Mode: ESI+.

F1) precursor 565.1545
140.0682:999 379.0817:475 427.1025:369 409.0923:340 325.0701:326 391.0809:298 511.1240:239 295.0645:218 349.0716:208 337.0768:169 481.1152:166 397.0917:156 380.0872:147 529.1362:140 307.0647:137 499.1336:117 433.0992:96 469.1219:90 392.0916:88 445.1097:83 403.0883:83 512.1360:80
Ion formula C26H29O14+; adduct and structure open. Some main peaks are unassigned, so the spectrum may be mixed. Retention time: 136 s.

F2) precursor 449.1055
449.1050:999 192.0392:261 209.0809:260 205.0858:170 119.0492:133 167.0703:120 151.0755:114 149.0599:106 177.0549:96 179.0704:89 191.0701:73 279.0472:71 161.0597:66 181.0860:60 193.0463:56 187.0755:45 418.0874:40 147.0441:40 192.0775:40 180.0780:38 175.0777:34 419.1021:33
Formula candidates: C19H22NaO11+ 0.40. Retention time: 137 s.

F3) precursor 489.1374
489.1364:999[C22H26NaO11+ (precursor)] 140.0682:427 192.0395:263[C8H9NaO4+•] 193.0489:85[C10H9O4+] 211.1474:67[C16H19+] 263.1428:54[C19H19O+] 85.0292:50[C4H5O2+] 240.0324:33 183.1518:30 136.0768:29 160.0387:28 224.0588:23 319.0810:22[C16H15O7+] 233.1310:22 261.1271:20[C19H17O+] 87.0446:19[C4H7O2+] 459.1318:18 86.0972:18 89.0602:18[C4H9O2+] 116.0714:17 328.0493:17 161.0611:17
Likely formula C22H26O11 ([M+Na]+, ion C22H26NaO11+). Retention time: 138 s.

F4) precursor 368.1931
189.1121:999[C9H17O4+] 127.0390:559[C6H7O3+] 85.0285:531[C4H5O2+] 97.0285:387[C5H5O2+] 105.0183:309[C3H5O4+] 145.0496:279[C6H9O4+] 125.0961:201[C8H13O+] 109.0285:200[C6H5O2+] 171.1016:178[C9H15O3+] 159.0289:166[C6H7O5+] 87.0077:129[C3H3O3+] 190.1155:120 108.0444:116 99.0441:108[C5H7O2+] 81.0337:102[C5H5O+] 97.1012:101[C7H13+] 231.0499:85 207.0994:73 126.0549:63 128.0423:55 152.0707:46[C8H10NO2+] 86.0319:31
Likely formula C15H26O9 ([M+NH4]+, ion C15H30NO9+). Retention time: 139 s.

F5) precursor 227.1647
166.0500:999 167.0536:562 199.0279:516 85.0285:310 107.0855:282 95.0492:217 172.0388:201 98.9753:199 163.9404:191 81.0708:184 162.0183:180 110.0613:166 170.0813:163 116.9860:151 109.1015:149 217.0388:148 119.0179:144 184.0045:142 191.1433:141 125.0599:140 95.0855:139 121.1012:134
Likely formula C13H22O3 ([M+H]+, ion C13H23O3+). Some main peaks are unassigned, so the spectrum may be mixed. Retention time: 139 s.

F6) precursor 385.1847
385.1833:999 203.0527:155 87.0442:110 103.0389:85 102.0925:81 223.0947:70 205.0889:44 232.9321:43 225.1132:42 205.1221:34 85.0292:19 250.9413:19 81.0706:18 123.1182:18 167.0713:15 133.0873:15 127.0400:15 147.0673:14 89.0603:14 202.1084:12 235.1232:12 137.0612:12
Losses from the precursor: C6H12O6 to 205.1221. By mass alone: 167.0713 C9H11O3+, 127.0400 C6H7O3+, 103.0389 C4H7O3+, 89.0603 C4H9O2+, 87.0442 C4H7O2+, 85.0292 C4H5O2+, 81.0706 C6H9+. Retention time: 138 s.

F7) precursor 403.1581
241.1047:999[C10H18NaO5+] 248.0918:362 182.0812:279 152.0706:196 127.0391:172[C6H7O3+] 166.0502:159 261.0420:156 85.0286:143[C4H5O2+] 242.1079:131 91.0544:116[C7H7+] 234.9939:68 193.0886:65 141.0540:65[C7H9O3+] 196.0633:64 241.0829:58 109.0297:51 206.0845:51 105.0195:51 241.1450:50[C13H21O4+] 86.0973:47 97.0292:43[C5H5O2+] 81.0342:42[C5H5O+]
Likely formula C16H28O10 ([M+Na]+, ion C16H28NaO10+). Retention time: 139 s.

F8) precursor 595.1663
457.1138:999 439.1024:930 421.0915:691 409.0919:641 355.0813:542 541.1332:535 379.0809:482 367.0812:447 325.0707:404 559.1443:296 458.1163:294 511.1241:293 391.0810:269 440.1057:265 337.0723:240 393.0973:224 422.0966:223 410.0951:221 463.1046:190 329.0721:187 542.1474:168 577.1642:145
Ion formula C27H31O15+; adduct and structure open. Retention time: 137 s.

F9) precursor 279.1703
86.0965:999[C5H12N+] 120.0808:271[C8H10N+] 166.0885:145 87.1007:61 279.1721:59[C15H23N2O3+ (precursor)] 89.0606:46 149.0251:45 95.0864:44[C7H11+] 135.0458:35
[M+H]+ of C15H22N2O3; a weak lead is H-Leu-Phe-OH, CC(C)CC(N)C(=O)NC(Cc1ccccc1)C(=O)O or something close to it. Retention time: 137 s.
Candidates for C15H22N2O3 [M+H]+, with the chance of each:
H-Leu-Phe-OH, CC(C)CC(N)C(=O)NC(Cc1ccccc1)C(=O)O: 0.51
H-Ile-Phe, CCC(C)C(N)C(=O)NC(Cc1ccccc1)C(=O)O: 0.06
none of these: 0.43

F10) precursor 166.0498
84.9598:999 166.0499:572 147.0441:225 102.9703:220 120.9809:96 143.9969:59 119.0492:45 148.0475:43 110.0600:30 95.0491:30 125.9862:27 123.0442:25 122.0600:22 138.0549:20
Ion formula C8H8NO3+; adduct and structure open. Possibly formed in the source. Some main peaks are unassigned, so the spectrum may be mixed. Retention time: 137 s.

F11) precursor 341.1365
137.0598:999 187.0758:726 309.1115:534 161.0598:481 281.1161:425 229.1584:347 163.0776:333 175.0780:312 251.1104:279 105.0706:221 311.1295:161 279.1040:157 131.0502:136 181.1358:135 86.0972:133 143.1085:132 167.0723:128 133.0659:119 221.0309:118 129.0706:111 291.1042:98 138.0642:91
Losses from the precursor: CH4O to 309.1115, C2H4O2 to 281.1161. By mass alone: 129.0706 C10H9+, 105.0706 C8H9+, 86.0972 C5H12N+. Retention time: 136 s.

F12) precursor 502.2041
502.2045:999[C24H33NNaO9+ (precursor)] 232.0708:626[C11H13NaO4+•] 233.0768:191 292.1151:180[C13H19NNaO5+] 262.1047:133[C12H17NNaO4+] 248.0894:59[C11H15NNaO4+] 237.0317:57 128.9860:45 219.0174:41 217.0502:35[C12H9O4+] 334.0285:34 166.0522:32 263.1129:31[C11H19O7+] 293.1232:30[C12H21O8+] 232.0496:28 247.0161:26 184.0071:25 110.9768:25 98.9762:25 137.0613:24 260.0917:23 234.0837:23
Best ion formula, uncertain: C24H33NNaO9+. This scan alone may not settle the call. Retention time: 142 s.
Candidates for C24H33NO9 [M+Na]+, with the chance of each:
COc1cc(C(NCCO)C(CO)Oc2c(OC)cc(C=CCO)cc2OC)cc(OC)c1O (in silico): 0.12
none of these: 0.88

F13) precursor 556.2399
137.0598:999[C8H9O2+] 163.0755:838[C10H11O2+] 131.0492:418[C9H7O+] 161.0598:383[C10H9O2+] 175.0754:365[C11H11O2+] 211.0966:325[C11H15O4+] 119.0492:299[C8H7O+] 309.1114:298 179.0703:279[C10H11O3+] 151.0757:276[C9H11O2+] 311.1266:208 167.0704:189[C9H11O3+] 187.0756:185[C12H11O2+] 147.0442:159[C9H7O2+] 193.0859:143[C11H13O3+] 181.0861:132[C10H13O3+] 85.0285:130[C4H5O2+] 149.0599:115[C9H9O2+] 164.0791:110 138.0633:107 91.0542:103[C7H7+] 217.0866:99[C13H13O3+]
[M+NH4]+ of C26H34O12; a weak lead is COc1cc(C(OC2OC(CO)C(O)C(O)C2O)C(CO)Oc2ccc(C=CCO)cc2OC)ccc1O or something close to it. Retention time: 135 s.
Candidates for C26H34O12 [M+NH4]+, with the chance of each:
Citrusin A, COc1cc(C=CCO)ccc1OC(CO)C(O)c1ccc(OC2OC(CO)C(O)C(O)C2O)c(OC)c1: 0.30
COc1ccc(C(OC2OC(CO)C(O)C(O)C2O)C(CO)Oc2ccc(C=CCO)cc2OC)cc1O: 0.13
COc1cc(C(OC2OC(CO)C(O)C(O)C2O)C(CO)Oc2ccc(C=CCO)cc2OC)ccc1O: 0.11
COc1cc(C(O)C(CO)Oc2ccc(C=CCOC3OC(CO)C(O)C(O)C3O)cc2OC)ccc1O: 0.07
COc1cc(C(O)C(COC2OC(CO)C(O)C(O)C2O)Oc2ccc(C=CCO)cc2OC)ccc1O: 0.07
none of these: 0.32

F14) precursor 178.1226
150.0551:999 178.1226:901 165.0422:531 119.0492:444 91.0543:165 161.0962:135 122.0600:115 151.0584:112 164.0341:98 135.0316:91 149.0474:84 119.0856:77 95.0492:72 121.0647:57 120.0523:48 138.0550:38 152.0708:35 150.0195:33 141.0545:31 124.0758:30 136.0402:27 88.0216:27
Likely formula C11H15NO ([M+H]+, ion C11H16NO+). Retention time: 141 s.

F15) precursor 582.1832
154.0499:999[C7H8NO3+] 178.0497:378[C9H8NO3+] 209.0805:265[C11H13O4+] 193.0496:259[C10H9O4+] 177.0571:192[C13H7N+•] 163.0412:182 197.0837:149[C13H11NO+•] 107.0500:146[C7H7O+] 149.0621:138 137.0615:126 136.0409:126 165.0571:124[C12H7N+•] 167.0721:111[C12H9N+•] 135.0457:66 133.0294:52[C8H5O2+] 161.0612:48 181.0874:47 233.0112:47 150.0561:46 140.0697:45 534.8764:44 147.0452:43
Best ion formula, uncertain: C26H32NO14+. This scan alone may not settle the call. Retention time: 136 s.

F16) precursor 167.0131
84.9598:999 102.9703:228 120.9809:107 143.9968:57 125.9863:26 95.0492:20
Reads as calcium adduct ion (CaC5H7N2O2+). Retention time: 138 s.

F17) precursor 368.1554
127.0390:999[C6H7O3+] 85.0285:927[C4H5O2+] 97.0285:726[C5H5O2+] 105.0183:595[C3H5O4+] 145.0496:478[C6H9O4+] 91.0543:423[C7H7+] 109.0284:334[C6H5O2+] 159.0290:334[C6H7O5+] 87.0077:223[C3H3O3+] 99.0441:208[C5H7O2+] 231.0496:170 341.0907:163 81.0336:154[C5H5O+] 108.0445:147 193.0889:143 207.0990:116 189.1124:104[C9H17O4+] 126.0550:87 301.0066:76 323.0801:74 237.0279:70 128.0424:67
Likely formula C14H22O10 ([M+NH4]+, ion C14H26NO10+). Retention time: 136 s.

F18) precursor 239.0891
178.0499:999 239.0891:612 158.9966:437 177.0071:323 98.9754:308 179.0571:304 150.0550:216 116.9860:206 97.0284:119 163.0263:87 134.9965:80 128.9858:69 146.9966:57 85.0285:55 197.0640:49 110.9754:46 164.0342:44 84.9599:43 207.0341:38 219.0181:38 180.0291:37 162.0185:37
Ion formula C10H16NaO5+; adduct and structure open. Another ion of the same compound would help confirm this. Some main peaks are unassigned, so the spectrum may be mixed. Retention time: 140 s.

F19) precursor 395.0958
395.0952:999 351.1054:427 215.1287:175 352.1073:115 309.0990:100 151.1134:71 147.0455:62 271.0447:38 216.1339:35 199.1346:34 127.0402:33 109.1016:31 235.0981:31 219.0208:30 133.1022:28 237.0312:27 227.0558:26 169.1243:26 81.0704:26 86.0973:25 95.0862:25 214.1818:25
Likely formula C16H20O10 ([M+Na]+, ion C16H20NaO10+). Retention time: 141 s.

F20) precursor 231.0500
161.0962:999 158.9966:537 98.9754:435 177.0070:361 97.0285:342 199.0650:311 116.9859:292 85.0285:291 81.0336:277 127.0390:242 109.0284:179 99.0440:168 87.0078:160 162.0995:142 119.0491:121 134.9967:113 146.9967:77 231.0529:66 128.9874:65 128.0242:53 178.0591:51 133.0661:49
Ion formula C9H11O7+; adduct and structure open. This scan alone may not settle the call. Some main peaks are unassigned, so the spectrum may be mixed. Retention time: 140 s.

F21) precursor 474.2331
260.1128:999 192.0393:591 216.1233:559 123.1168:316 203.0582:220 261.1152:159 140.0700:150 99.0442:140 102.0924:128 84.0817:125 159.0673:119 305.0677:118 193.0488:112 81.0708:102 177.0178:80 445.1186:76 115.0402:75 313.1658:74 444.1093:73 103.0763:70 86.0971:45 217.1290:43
By mass alone: 123.1168 C9H15+, 103.0763 C5H11O2+, 84.0817 C5H10N+, 81.0708 C6H9+. Retention time: 139 s.

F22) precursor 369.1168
91.0543:999[C7H7+] 85.0285:573[C4H5O2+] 127.0390:461[C6H7O3+] 97.0285:441[C5H5O2+] 193.0860:352[C11H13O3+] 105.0183:285[C3H5O4+] 145.0497:284[C6H9O4+] 301.0048:259 167.0728:239 209.0786:187 109.0285:184[C6H5O2+] 159.0290:178[C6H7O5+] 124.0870:139 99.0451:134[C5H7O2+] 87.0087:119[C3H3O3+] 141.0185:113[C6H5O4+] 92.0585:85 81.0344:82[C5H5O+] 187.0780:80 89.0606:77[C4H9O2+] 341.0970:77 231.0532:73
Likely formula C17H20O9 ([M+H]+, ion C17H21O9+). Retention time: 135 s.

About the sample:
Source: Zea mays with Bacillus subtilis
Mass spectrometer: Q-Exactive
Study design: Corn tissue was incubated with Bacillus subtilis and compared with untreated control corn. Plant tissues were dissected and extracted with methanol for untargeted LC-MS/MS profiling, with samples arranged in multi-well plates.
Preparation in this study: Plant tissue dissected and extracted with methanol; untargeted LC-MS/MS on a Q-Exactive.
Sample: material: corn plant tissue; treatment: Bacillus subtilis inoculation; extract: methanol
Project: Corn-Bacillus Interaction V
Keywords: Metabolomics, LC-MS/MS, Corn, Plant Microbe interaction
